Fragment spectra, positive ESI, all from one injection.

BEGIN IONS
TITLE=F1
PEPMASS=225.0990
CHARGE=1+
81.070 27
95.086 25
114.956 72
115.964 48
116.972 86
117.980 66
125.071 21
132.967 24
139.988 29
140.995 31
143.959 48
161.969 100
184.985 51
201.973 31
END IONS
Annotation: Reads as inorganic or metal-containing ion. This scan alone may not settle the call. tR 9.2 min.

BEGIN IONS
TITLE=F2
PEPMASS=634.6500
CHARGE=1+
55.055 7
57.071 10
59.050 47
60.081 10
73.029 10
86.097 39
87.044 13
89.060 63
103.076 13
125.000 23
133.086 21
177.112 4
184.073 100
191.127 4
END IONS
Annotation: By mass alone: 89.060 C4H9O2+, 87.044 C4H7O2+, 86.097 C5H12N+, 60.081 C3H10N+, 59.050 C3H7O+. No formula scored well. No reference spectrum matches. tR 9.2 min.

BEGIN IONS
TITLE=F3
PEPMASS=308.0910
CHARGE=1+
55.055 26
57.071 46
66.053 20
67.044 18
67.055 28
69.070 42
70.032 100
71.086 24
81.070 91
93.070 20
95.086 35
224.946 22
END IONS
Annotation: Best ion formula, uncertain: C18H14NO4+. This scan alone may not settle the call. tR 9.2 min.

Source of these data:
Organism or sample type: Papio
MS platform: Q Exactive
Preparation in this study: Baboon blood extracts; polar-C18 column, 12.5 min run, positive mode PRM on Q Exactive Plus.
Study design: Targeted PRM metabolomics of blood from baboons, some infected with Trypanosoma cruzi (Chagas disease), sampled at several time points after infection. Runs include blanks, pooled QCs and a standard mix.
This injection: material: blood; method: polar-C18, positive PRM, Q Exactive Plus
Dataset: Massive UTEP BB Pos PRM 04192019
